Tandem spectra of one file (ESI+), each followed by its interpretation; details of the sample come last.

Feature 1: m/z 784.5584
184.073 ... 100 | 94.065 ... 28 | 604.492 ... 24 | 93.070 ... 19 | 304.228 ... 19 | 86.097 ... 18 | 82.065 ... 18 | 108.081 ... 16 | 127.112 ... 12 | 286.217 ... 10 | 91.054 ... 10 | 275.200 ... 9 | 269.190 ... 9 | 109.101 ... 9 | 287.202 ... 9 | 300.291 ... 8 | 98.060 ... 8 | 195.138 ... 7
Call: Low-mass fragments fit 127.112 C8H15O+, 109.101 C8H13+, 108.081 C7H10N+, 94.065 C6H8N+, 93.070 C7H9+, 91.054 C7H7+, 86.097 C5H12N+, 82.065 C5H8N+. Eluted at 8.1 min.

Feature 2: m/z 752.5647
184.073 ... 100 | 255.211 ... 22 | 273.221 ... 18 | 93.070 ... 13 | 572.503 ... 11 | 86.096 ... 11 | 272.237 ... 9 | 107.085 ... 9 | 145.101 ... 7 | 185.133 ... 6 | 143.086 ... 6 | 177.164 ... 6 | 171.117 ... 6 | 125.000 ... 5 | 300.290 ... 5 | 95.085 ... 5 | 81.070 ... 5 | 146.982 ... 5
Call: Losses from the precursor: C6H12O6 to 572.503. Low-mass fragments fit 171.117 C13H15+, 145.101 C11H13+, 143.086 C11H11+, 107.085 C8H11+, 95.085 C7H11+, 93.070 C7H9+, 86.096 C5H12N+. Candidate ion formulas, none certain: C41H79NNaO9+ 0.25. Eluted at 8.2 min.

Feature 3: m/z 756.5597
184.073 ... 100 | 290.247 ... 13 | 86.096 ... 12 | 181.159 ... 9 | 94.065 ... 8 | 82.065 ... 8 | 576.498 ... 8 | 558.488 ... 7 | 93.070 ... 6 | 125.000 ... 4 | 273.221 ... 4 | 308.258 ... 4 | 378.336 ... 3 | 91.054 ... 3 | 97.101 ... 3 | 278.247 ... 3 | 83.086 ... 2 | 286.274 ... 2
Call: Low-mass fragments fit 94.065 C6H8N+, 93.070 C7H9+, 86.096 C5H12N+, 82.065 C5H8N+. Candidate ion formulas, none certain: C40H79NNaO10+ 0.16. Eluted at 8.2 min.

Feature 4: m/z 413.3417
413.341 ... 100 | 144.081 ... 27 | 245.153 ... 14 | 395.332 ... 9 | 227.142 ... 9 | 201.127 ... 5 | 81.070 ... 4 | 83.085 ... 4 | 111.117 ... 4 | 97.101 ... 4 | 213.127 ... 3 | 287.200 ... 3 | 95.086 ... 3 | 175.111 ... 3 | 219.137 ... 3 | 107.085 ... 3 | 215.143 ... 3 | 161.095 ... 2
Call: Losses from the precursor: H2O to 395.332. Tentative composition C28H45O2+. (p = 0.68). Eluted at 8.3 min.
Structure candidates, most likely first: 1alpha-hydroxyvitamin D2, C=C1C(=CC=C2CCCC3(C)C2CCC3C(C)C=CC(C)C(C)C)CC(O)CC1O as [M+H]+ (30%); Cerevisterol, CC(C)C(C)C=CC(C)C1CCC2C3=CC(O)C4(O)CC(O)CCC4(C)C3CCC21C as [M+H-H2O]+ (5%); CC(C)C(C)C=CC(C)C1CCC2C3=CC=C4CC(O)C(O)CC4(C)C3CCC21C as [M+H]+ (5%); CC(C)C(C)C=CC(C)C1CCC2C3=CC(=O)C4CC(O)CCC4(C)C3CCC21C as [M+H]+ (4%); other (56%)

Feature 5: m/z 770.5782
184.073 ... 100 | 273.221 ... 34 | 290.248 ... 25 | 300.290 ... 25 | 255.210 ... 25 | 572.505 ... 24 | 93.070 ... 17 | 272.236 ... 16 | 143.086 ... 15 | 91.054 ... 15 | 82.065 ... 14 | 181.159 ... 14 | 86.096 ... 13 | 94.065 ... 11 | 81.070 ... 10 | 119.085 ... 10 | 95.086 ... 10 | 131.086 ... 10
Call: Low-mass fragments fit 143.086 C11H11+, 119.085 C9H11+, 94.065 C6H8N+, 93.070 C7H9+, 91.054 C7H7+, 86.096 C5H12N+, 82.065 C5H8N+, 81.070 C6H9+. Eluted at 8.5 min.

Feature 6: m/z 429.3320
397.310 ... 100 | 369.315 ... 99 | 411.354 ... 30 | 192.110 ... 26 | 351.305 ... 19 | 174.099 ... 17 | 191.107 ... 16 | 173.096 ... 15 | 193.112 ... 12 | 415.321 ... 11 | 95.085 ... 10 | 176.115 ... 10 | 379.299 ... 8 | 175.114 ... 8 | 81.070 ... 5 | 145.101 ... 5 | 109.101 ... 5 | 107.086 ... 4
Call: Low-mass fragments fit 145.101 C11H13+, 95.085 C7H11+, 81.070 C6H9+. Eluted at 8.5 min.

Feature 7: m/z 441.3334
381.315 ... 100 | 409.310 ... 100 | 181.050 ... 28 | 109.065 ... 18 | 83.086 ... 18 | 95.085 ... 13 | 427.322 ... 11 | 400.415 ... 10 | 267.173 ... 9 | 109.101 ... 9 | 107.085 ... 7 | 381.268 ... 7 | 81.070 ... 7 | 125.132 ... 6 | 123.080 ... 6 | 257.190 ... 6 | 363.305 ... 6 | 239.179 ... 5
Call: Low-mass fragments fit 125.132 C9H17+, 123.080 C8H11O+, 109.101 C8H13+, 109.065 C7H9O+, 107.085 C8H11+, 95.085 C7H11+, 83.086 C6H11+, 81.070 C6H9+. Eluted at 8.5 min.

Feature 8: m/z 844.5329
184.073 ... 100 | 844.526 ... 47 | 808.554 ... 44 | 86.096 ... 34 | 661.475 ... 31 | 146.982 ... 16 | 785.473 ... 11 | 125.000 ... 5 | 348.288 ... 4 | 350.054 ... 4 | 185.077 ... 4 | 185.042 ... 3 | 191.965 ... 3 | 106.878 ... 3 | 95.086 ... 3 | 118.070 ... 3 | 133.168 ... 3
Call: Losses from the precursor: HCl to 808.554. Low-mass fragments fit 86.096 C5H12N+. Eluted at 8.6 min.

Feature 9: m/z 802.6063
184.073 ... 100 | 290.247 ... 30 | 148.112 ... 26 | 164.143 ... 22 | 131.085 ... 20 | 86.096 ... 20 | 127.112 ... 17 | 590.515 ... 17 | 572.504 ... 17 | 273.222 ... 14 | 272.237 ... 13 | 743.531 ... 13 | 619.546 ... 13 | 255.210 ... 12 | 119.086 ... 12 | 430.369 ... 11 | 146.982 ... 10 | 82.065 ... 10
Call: Losses from the precursor: C3H9N to 743.531. Low-mass fragments fit 164.143 C11H18N+, 148.112 C10H14N+, 131.085 C10H11+, 127.112 C8H15O+, 119.086 C9H11+, 86.096 C5H12N+, 82.065 C5H8N+. Eluted at 8.6 min.

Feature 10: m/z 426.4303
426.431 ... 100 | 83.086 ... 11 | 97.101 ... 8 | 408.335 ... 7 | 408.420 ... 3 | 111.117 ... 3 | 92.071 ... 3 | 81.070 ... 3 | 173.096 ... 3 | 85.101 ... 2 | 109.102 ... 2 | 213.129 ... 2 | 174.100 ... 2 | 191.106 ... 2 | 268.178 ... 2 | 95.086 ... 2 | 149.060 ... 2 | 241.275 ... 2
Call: Losses from the precursor: H2O to 408.420. Fragment formulas: 408.420 C27H54NO+, 111.117 C8H15+, 97.101 C7H13+, 83.086 C6H11+. Tentative composition C27H56NO2+. (p = 0.79). Eluted at 8.7 min.

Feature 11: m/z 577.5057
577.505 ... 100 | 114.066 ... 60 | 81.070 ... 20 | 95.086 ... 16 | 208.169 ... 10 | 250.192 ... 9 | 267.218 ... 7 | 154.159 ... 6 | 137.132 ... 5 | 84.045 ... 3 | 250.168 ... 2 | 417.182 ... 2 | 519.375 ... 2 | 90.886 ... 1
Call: Low-mass fragments fit 154.159 C10H20N+, 137.132 C10H17+, 114.066 C4H8N3O+, 95.086 C7H11+, 84.045 C4H6NO+, 81.070 C6H9+. Candidate ion formulas, none certain: C34H65N4O3+ 0.10. Eluted at 8.7 min.

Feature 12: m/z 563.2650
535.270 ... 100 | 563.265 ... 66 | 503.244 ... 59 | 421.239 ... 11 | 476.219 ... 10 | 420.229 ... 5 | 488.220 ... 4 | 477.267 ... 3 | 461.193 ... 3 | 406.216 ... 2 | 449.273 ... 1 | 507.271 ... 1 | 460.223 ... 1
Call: Losses from the precursor: CO to 535.270, C2H4O2 to 503.244. Main product ions: 535.270 C33H35N4O3+, 503.244 C32H31N4O2+, 421.239 C28H29N4+, 420.229 C25H30N3O3+. Tentative composition C34H35N4O4+. (p = 0.82). Eluted at 8.9 min.
Structure candidates for C34H34N4O4 [M+H]+, most likely first: C=CC1=C(C)c2cc3[nH]c(cc4nc(cc5[nH]c(cc1n2)c(C)c5CCC(=O)O)C(CCOC=O)=C4C)c(C)c3C=C (20%); other (80%)

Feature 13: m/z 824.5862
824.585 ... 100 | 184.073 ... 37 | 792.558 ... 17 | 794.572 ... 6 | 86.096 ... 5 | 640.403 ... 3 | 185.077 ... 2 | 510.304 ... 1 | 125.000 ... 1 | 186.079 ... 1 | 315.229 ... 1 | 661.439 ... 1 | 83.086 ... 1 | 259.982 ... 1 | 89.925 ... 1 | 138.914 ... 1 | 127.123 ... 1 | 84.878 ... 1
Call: Losses from the precursor: CH4O to 792.558. Low-mass fragments fit 86.096 C5H12N+. Eluted at 8.9 min.

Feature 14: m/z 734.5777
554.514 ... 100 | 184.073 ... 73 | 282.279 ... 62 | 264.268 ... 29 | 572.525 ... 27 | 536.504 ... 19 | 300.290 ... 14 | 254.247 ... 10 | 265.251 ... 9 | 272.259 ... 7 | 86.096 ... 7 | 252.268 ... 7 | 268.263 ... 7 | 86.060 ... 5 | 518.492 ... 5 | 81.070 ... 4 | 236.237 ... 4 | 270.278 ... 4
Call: Losses from the precursor: C6H10O5 to 572.525, C6H12O6 to 554.514. Low-mass fragments fit 86.096 C5H12N+, 86.060 C4H8NO+. Eluted at 9.3 min.

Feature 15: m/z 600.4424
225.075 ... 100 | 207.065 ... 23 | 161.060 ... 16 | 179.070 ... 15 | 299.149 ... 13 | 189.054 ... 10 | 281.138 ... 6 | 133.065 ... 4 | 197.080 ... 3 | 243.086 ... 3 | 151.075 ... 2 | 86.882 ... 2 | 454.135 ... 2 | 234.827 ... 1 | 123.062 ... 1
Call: Assigned ions: 225.075 C11H13O5+, 207.065 C11H11O4+. C33H62NO8+; most likely C33H58O8 as [M+NH4]+. No structure assigned. Class: Carboxylic acids and derivatives. (p = 0.82). Eluted at 9.9 min.

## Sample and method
Source: Tunicata
Acquired on: 6545 Q-TOF LC/MS
Preparation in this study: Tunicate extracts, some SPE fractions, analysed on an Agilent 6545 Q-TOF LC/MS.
Method: Agilent 6545 Q-TOF LC/MS
Material: tunicate
Title: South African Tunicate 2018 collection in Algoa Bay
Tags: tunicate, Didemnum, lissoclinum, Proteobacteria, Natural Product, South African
